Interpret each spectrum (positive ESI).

{"spectrum_id": 1, "selected_ion_mz": 293.2468, "z": "1+", "msms": {"67.055": [580, "C5H7+"], "69.070": [70, "C5H9+"], "71.086": [49, "C5H11+"], "79.054": [48, "C6H7+"], "80.948": 58, "81.070": [999, "C6H9+"], "83.086": [54, "C6H11+"], "90.977": 47, "93.070": [82, "C7H9+"], "95.085": [900, "C7H11+"], "107.086": [54, "C8H11+"], "109.101": [321, "C8H13+"], "119.086": [41, "C9H11+"], "121.101": [168, "C9H13+"], "123.117": [280, "C9H15+"], "131.085": [41, "C10H11+"], "133.100": [47, "C10H13+"], "135.117": [69, "C10H15+"], "137.132": [123, "C10H17+"], "149.023": 68, "151.112": [52, "C10H15O+"], "161.132": [43, "C12H17+"], "163.112": [47, "C11H15O+"], "173.132": 42, "187.147": 43, "243.210": [78, "C18H27+ (loss of CH6O2)"], "261.222": [51, "C18H29O+ (loss of CH4O)"], "293.244": 106}}
Call: A weak lead: FA 18:3 methyl ester, C19H32O2, [M+H]+. (p = 0.83). RT 7.0 min.

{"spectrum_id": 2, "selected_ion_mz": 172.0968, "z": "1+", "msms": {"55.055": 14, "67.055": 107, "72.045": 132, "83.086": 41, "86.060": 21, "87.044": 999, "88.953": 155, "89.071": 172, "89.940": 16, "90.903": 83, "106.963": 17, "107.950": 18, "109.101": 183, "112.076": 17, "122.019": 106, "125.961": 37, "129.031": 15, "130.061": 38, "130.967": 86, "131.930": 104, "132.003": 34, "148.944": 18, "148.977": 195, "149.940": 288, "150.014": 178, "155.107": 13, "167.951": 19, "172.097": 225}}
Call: Tentative composition C8H14NO3+. A better scan would help confirm this. RT 7.0 min.

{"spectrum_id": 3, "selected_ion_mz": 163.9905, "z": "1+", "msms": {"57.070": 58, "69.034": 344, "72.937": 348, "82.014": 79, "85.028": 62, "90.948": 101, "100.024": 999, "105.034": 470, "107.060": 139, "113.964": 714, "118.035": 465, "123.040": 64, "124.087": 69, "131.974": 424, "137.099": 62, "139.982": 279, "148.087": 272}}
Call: Reads as iron adduct ion (FeC5H6N3+). (p = 0.88). RT 6.8 min.

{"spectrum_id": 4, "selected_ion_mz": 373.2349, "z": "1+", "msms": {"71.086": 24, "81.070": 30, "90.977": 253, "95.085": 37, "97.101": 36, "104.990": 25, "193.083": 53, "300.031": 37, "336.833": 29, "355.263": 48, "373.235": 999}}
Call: Tentative composition C21H34NaO4+. RT 6.8 min.

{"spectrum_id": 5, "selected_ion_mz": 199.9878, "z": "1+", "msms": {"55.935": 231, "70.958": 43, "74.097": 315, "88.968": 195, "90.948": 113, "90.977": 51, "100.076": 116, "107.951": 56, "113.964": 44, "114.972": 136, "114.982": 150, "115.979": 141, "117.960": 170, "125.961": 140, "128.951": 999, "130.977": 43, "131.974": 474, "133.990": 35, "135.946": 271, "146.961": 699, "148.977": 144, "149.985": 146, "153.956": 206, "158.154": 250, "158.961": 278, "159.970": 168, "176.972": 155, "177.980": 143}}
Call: Likely inorganic or metal-containing ion. (p = 0.80). RT 6.9 min.

{"spectrum_id": 6, "selected_ion_mz": 178.1226, "z": "1+", "msms": {"58.066": [185, "C3H8N+"], "71.918": 9, "77.972": 9, "84.938": 9, "88.021": 40, "91.054": [123, "C7H7+ (loss of C4H9NO)"], "92.058": 8, "119.049": [485, "C8H7O+ (loss of C3H9N)"], "120.053": 11, "128.951": 70, "146.961": 47, "155.934": 14, "155.975": 71, "178.123": [999, "C11H16NO+ (precursor)"]}}
Call: The ion is C11H16NO+. A better scan would help confirm this. (p = 0.98). RT 7.0 min.
Structure candidates for C11H16NO [M]+, most likely first: (2-formylphenyl)methyl-trimethylazanium, C[N+](C)(C)Cc1ccccc1C=O (0.25); trimethyl(phenacyl)azanium, C[N+](C)(C)CC(=O)c1ccccc1 (0.15); (3-formylphenyl)methyl-trimethylazanium, C[N+](C)(C)Cc1cccc(C=O)c1 (0.09); (4-formylphenyl)methyl-trimethylazanium, C[N+](C)(C)Cc1ccc(C=O)cc1 (0.06); none of these (0.45)

{"spectrum_id": 7, "selected_ion_mz": 332.3307, "z": "1+", "msms": {"58.066": [151, "C3H8N+"], "91.054": [444, "C7H7+"], "129.023": 21, "145.100": 26, "147.837": 21, "149.060": 212, "240.269": [248, "C16H34N+ (loss of C7H8)"], "284.880": 25, "332.331": [999, "C23H42N+ (precursor)"]}}
Call: Likely Benzyl-dimethyl-tetradecylammonium, CCCCCCCCCCCCCC[N+](C)(C)Cc1ccccc1 or a close isomer (C23H42N, [M]+). Likely class: Benzene and substituted derivatives. (p = 0.75). RT 6.9 min.
Structure candidates for C23H42N [M]+, most likely first: Benzyl-dimethyl-tetradecylammonium, CCCCCCCCCCCCCC[N+](C)(C)Cc1ccccc1 (0.75); none of these (0.25)

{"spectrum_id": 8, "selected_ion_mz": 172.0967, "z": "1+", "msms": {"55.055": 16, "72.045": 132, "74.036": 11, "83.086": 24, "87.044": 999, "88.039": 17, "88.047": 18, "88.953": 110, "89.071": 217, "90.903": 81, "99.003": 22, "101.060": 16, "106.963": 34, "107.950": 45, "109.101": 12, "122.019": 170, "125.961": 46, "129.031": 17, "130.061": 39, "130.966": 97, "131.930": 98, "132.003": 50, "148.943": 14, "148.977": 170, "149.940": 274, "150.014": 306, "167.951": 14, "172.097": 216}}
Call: Tentative composition C8H14NO3+. RT 6.8 min.

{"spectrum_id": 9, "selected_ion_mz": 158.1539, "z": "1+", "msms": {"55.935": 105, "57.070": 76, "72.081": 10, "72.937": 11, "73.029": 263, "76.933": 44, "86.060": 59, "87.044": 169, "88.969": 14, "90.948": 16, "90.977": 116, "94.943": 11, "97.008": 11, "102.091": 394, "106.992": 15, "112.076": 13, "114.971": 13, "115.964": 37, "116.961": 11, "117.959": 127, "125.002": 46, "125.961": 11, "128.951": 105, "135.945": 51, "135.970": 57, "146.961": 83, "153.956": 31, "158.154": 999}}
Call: Likely formula C9H19NO ([M+H]+, ion C9H20NO+). RT 6.9 min.

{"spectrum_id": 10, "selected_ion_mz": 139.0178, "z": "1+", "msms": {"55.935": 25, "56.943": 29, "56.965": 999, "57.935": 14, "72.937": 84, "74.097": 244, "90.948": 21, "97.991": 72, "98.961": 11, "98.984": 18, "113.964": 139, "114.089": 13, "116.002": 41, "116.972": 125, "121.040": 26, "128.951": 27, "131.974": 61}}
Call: Likely inorganic or metal-containing ion. (p = 0.80). RT 6.8 min.

{"spectrum_id": 11, "selected_ion_mz": 254.0995, "z": "1+", "msms": {"57.070": 16, "62.086": 11, "71.086": 17, "82.945": 29, "83.074": 11, "86.060": 31, "87.044": [574, "C4H7O2+"], "101.059": [96, "C5H9O2+"], "106.041": 14, "172.097": [999, "C8H14NO3+ (loss of C2H3NaO2)"], "173.100": 56, "186.112": [157, "C9H16NO3+ (loss of CHNaO2)"], "194.079": [58, "C8H13NNaO3+ (loss of C2H4O2)"], "254.100": [188, "C10H17NNaO5+ (precursor)"]}}
Call: [M+Na]+ of C10H17NO5; best candidate, uncertain: 2-[acetyl(2-acetyloxyethyl)amino]ethyl acetate, CC(=O)OCCN(CCOC(C)=O)C(C)=O. Likely class: Carboxylic acids and derivatives. (p = 0.65). RT 6.9 min.
Structure candidates for C10H17NO5 [M+Na]+, most likely first: 2-[acetyl(2-acetyloxyethyl)amino]ethyl acetate, CC(=O)OCCN(CCOC(C)=O)C(C)=O (0.65); none of these (0.35)

{"spectrum_id": 12, "selected_ion_mz": 297.2415, "z": "1+", "msms": {"57.070": [266, "C4H9+"], "67.055": [396, "C5H7+"], "69.070": [323, "C5H9+"], "79.054": [86, "C6H7+"], "81.070": [719, "C6H9+"], "83.086": [188, "C6H11+"], "84.960": 180, "93.070": [264, "C7H9+"], "95.086": [616, "C7H11+"], "97.101": [94, "C7H13+"], "107.085": [240, "C8H11+"], "109.101": [453, "C8H13+"], "121.101": [437, "C9H13+"], "123.117": [185, "C9H15+"], "135.117": [246, "C10H15+"], "137.132": [93, "C10H17+"], "149.133": [95, "C11H17+"], "158.927": 110, "169.122": [554, "C10H17O2+"], "204.933": 212, "214.918": 71, "222.944": 83, "232.928": 999, "233.226": [114, "C17H29+ (loss of CH2O2 + H2O)"], "243.209": 86, "250.939": 468, "279.231": [369, "C18H31O2+ (loss of H2O)"], "297.238": 247}}
Call: The ion is C18H33O3+. (p = 1.00). RT 6.9 min.

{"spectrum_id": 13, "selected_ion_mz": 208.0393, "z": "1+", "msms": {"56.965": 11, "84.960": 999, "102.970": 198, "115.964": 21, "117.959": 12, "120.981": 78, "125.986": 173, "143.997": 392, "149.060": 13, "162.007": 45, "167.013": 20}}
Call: Reads as calcium adduct ion (CaC7H10N3O2+). (p = 0.80). RT 6.9 min.

{"spectrum_id": 14, "selected_ion_mz": 242.2840, "z": "1+", "msms": {"57.070": [304, "C4H9+"], "71.086": [275, "C5H11+"], "82.999": 10, "85.101": [161, "C6H13+"], "105.880": 10, "113.964": 24, "114.956": 11, "115.979": 19, "131.974": 68, "132.970": 16, "141.958": 61, "149.985": 22, "159.969": 131, "160.963": 11, "177.979": 104, "178.960": 16, "242.284": [999, "C16H36N+ (precursor)"]}}
Call: The ion is C16H36N+. Likely class: Organonitrogen compounds. A better scan would help confirm this. (p = 0.96). RT 6.8 min.

{"spectrum_id": 15, "selected_ion_mz": 342.2638, "z": "1+", "msms": {"55.055": [82, "C4H7+"], "57.070": [55, "C4H9+"], "67.054": [62, "C5H7+"], "69.070": [54, "C5H9+"], "71.086": [51, "C5H11+"], "80.948": 51, "81.034": [47, "C5H5O+"], "81.070": [160, "C6H9+"], "83.085": [56, "C6H11+"], "91.054": [58, "C7H7+"], "93.070": [59, "C7H9+"], "95.085": [82, "C7H11+"], "97.101": [92, "C7H13+"], "105.034": [89, "C7H5O+"], "107.086": [98, "C8H11+"], "109.101": [98, "C8H13+"], "123.117": [54, "C9H15+"], "125.096": [168, "C8H13O+"], "133.101": [237, "C10H13+"], "151.112": [206, "C10H15O+"], "163.075": [163, "C10H11O2+"], "165.090": [53, "C10H13O2+"], "177.128": [52, "C12H17O+"], "193.122": 254, "275.201": [94, "C18H27O2+ (loss of CH9NO2)"], "293.211": [999, "C18H29O3+ (loss of CH7NO)"], "294.214": 77, "307.227": [200, "C19H31O3+ (loss of H2O + NH3)"]}}
Call: A weak lead: FA 18:3;O2 methyl ester, C19H32O4, [M+NH4]+. (p = 0.50). RT 6.8 min.

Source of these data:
Organism: Mus musculus
Instrument: Q Exactive
Preparation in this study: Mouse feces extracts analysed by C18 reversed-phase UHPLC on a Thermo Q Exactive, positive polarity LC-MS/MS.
Run details: material: feces; medium: high-fat diet; genotype: Fpr1 knockout
Project: SEED - Fpr1
Repository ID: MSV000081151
